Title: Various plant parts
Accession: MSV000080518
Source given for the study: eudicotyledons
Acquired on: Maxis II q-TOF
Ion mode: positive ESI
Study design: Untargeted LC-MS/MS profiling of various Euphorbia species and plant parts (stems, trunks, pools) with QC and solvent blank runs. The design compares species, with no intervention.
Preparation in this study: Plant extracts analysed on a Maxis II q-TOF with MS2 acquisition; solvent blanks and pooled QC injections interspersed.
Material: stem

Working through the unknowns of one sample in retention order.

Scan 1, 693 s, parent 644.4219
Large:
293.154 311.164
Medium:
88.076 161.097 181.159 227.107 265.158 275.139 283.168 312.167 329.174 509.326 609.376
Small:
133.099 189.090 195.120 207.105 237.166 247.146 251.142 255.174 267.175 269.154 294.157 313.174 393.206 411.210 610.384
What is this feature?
Low-mass fragments fit 88.076 C4H10NO+. Tentative formulas, best first: C30H62NO13+, score 0.25. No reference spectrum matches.

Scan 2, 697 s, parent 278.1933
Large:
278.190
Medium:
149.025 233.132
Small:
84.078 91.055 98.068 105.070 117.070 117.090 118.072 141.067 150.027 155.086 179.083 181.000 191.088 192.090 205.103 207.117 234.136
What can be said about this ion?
Ion formula C20H24N+; adduct and structure open. Class: Dibenzocycloheptenes.
Fragment ions: 91.055 C7H7+ loss of C13H17N; 105.070 C8H9+ loss of C12H15N; 117.070 C9H9+ loss of C11H15N; 155.086 C12H11+ loss of C8H13N; 179.083 C14H11+ loss of C6H13N; 205.103 C16H13+ loss of C4H11N; 207.117 C16H15+ loss of C4H9N; 233.132 C18H17+ loss of C2H7N; 278.190 precursor

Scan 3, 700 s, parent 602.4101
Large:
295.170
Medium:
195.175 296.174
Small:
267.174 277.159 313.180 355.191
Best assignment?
Best ion formula, uncertain: C33H57NNaO7+. Another ion of the same compound would help confirm this.
Fragment ions: 195.175 C13H23O+; 277.159 C20H21O+; 355.191 C20H28NaO4+

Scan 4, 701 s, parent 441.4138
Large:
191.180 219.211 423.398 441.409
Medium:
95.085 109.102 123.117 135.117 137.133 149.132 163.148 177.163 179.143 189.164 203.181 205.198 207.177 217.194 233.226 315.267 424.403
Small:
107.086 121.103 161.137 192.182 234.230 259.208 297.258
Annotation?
Best ion formula, uncertain: C31H53O+.
Fragment ions: 95.085 C7H11+; 107.086 C8H11+; 109.102 C8H13+; 123.117 C9H15+; 135.117 C10H15+; 137.133 C10H17+; 149.132 C11H17+; 163.148 C12H19+; 177.163 C13H21+; 179.143 C12H19O+; 189.164 C14H21+; 191.180 C14H23+; 203.181 C15H23+; 217.194 C16H25+; 219.211 C16H27+; 233.226 C17H29+; 259.208 C18H27O+ loss of C13H26; 297.258 C22H33+ loss of C9H20O; 315.267 C22H35O+ loss of C9H18; 423.398 C31H51+ loss of H2O; 441.409 precursor

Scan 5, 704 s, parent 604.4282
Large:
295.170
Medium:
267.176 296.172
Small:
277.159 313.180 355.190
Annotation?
Tentative formulas, best first: C32H63NO7P+, score 0.16. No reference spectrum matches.

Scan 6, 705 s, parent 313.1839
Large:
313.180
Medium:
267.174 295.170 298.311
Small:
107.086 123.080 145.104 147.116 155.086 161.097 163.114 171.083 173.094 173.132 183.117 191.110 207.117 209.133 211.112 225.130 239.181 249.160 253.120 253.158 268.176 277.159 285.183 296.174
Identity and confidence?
Best ion formula, uncertain: C20H25O3+.
Fragment ions: 107.086 C8H11+; 123.080 C8H11O+ loss of C12H14O2; 147.116 C11H15+ loss of C9H10O3; 155.086 C12H11+ loss of C8H14O3; 161.097 C11H13O+ loss of C9H12O2; 173.094 C12H13O+ loss of C8H12O2; 173.132 C13H17+ loss of C7H8O3; 183.117 C14H15+ loss of C6H10O3; 207.117 C16H15+ loss of C4H10O3; 209.133 C16H17+ loss of C4H8O3; 211.112 C15H15O+ loss of C5H10O2; 239.181 C18H23+ loss of C2H2O3; 253.120 C17H17O2+ loss of C3H8O; 253.158 C18H21O+ loss of C2H4O2; 267.174 C19H23O+ loss of CH2O2; 277.159 C20H21O+ loss of 2 H2O; 285.183 C19H25O2+ loss of CO; 313.180 precursor

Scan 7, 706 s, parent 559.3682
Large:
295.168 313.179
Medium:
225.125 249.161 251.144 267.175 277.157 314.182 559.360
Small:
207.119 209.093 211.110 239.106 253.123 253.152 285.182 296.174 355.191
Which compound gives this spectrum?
Best ion formula, uncertain: C32H51N2O6+. Another ion of the same compound would help confirm this.
Fragment ions: 209.093 C10H13N2O3+; 211.110 C15H15O+; 239.106 C16H15O2+; 251.144 C18H19O+; 253.123 C17H17O2+; 267.175 C19H23O+; 355.191 C22H27O4+

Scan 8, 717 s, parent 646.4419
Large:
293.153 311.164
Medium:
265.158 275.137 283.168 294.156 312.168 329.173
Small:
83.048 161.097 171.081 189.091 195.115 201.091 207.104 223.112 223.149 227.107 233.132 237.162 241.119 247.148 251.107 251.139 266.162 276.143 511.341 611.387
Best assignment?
Tentative formulas, best first: C34H65NO8P+, score 0.18. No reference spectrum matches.

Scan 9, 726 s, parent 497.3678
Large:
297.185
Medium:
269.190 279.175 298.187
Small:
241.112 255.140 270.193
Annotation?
Best ion formula, uncertain: C32H49O4+. This scan alone may not settle the call.
Fragment ions: 255.140 C17H19O2+; 269.190 C19H25O+; 279.175 C20H23O+; 297.185 C20H25O2+

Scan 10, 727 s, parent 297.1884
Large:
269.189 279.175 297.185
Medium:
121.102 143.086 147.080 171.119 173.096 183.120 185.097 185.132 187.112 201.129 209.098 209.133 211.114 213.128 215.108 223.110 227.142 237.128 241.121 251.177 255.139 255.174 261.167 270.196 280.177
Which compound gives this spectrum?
Best ion formula, uncertain: C20H25O2+.
Fragment ions: 121.102 C9H13+ loss of C11H12O2; 143.086 C11H11+ loss of C9H14O2; 147.080 C10H11O+ loss of C10H14O; 173.096 C12H13O+ loss of C8H12O; 185.097 C13H13O+ loss of C7H12O; 185.132 C14H17+ loss of C6H8O2; 187.112 C13H15O+ loss of C7H10O; 201.129 C14H17O+ loss of C6H8O; 209.098 C15H13O+ loss of C5H12O; 209.133 C16H17+ loss of C4H8O2; 211.114 C15H15O+ loss of C5H10O; 213.128 C15H17O+ loss of C5H8O; 215.108 C14H15O2+ loss of C6H10; 223.110 C16H15O+ loss of C4H10O; 227.142 C16H19O+ loss of C4H6O; 237.128 C17H17O+ loss of C3H8O; 241.121 C16H17O2+ loss of C4H8; 251.177 C19H23+ loss of CH2O2; 255.139 C17H19O2+ loss of C3H6; 255.174 C18H23O+ loss of C2H2O; 269.189 C19H25O+ loss of CO; 279.175 C20H23O+ loss of H2O; 297.185 precursor

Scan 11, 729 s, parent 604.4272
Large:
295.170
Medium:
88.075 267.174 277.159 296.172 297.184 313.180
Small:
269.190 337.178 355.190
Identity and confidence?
Low-mass fragments fit 88.075 C4H10NO+. Tentative formulas, best first: C32H63NO7P+, score 0.09. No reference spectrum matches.

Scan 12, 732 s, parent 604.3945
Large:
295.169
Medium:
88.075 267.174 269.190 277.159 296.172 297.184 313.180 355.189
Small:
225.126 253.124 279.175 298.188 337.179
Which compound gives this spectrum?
Low-mass fragments fit 88.075 C4H10NO+. Tentative formulas, best first: C31H59NO8P+, score 0.14. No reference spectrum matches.

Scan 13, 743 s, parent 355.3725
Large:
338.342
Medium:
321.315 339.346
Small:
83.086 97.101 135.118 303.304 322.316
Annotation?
Best ion formula, uncertain: C22H47N2O+. Another ion of the same compound would help confirm this.
Fragment ions: 83.086 C6H11+; 97.101 C7H13+; 135.118 C10H15+; 338.342 C22H44NO+ loss of NH3

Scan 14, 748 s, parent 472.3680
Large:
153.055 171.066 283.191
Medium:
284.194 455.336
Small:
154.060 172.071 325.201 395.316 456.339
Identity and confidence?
Ion C26H50NO6+, likely [M+NH4]+ of C26H46O6; structure open.
Fragment ions: 153.055 C8H9O3+; 171.066 C8H11O4+; 283.191 C16H27O4+ loss of C10H23NO2; 395.316 C24H43O4+ loss of C2H7NO2; 455.336 C26H47O6+ loss of NH3

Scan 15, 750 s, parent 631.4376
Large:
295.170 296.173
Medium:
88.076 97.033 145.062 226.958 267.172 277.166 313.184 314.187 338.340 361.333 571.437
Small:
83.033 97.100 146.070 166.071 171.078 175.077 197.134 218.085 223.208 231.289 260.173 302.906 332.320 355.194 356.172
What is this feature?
Low-mass fragments fit 97.100 C7H13+, 88.076 C4H10NO+. No confident formula. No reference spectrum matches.

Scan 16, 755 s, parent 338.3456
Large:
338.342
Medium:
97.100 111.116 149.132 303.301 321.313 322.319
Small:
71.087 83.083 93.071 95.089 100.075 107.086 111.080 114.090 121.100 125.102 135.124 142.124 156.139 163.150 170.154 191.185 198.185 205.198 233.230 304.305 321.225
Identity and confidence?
Best ion formula, uncertain: C22H44NO+.
Fragment ions: 93.071 C7H9+; 97.100 C7H13+; 100.075 C5H10NO+; 107.086 C8H11+; 111.080 C7H11O+; 111.116 C8H15+; 114.090 C6H12NO+; 121.100 C9H13+; 142.124 C8H16NO+ loss of C14H28; 149.132 C11H17+ loss of C11H27NO; 156.139 C9H18NO+ loss of C13H26; 163.150 C12H19+ loss of C10H25NO; 170.154 C10H20NO+ loss of C12H24; 198.185 C12H24NO+ loss of C10H20; 303.301 C22H39+ loss of H2O + NH3; 321.313 C22H41O+ loss of NH3; 338.342 precursor

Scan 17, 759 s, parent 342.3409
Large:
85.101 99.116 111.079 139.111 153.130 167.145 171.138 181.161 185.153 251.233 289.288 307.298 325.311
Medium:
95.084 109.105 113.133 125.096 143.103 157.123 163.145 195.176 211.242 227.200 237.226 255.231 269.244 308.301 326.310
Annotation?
Low-mass fragments fit 113.133 C8H17+, 99.116 C7H15+, 85.101 C6H13+. No confident formula. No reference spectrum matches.

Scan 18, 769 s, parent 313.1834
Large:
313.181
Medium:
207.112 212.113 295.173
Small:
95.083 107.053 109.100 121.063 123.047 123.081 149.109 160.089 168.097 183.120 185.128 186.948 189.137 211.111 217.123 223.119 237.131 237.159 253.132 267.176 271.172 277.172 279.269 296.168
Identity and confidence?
Best ion formula, uncertain: C20H25O3+. This scan alone may not settle the call.

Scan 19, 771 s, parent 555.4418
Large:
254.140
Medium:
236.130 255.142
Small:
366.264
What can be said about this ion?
Best ion formula, uncertain: C31H59N2O6+.
Fragment ions: 254.140 C13H20NO4+; 366.264 C21H36NO4+ loss of C10H23NO2
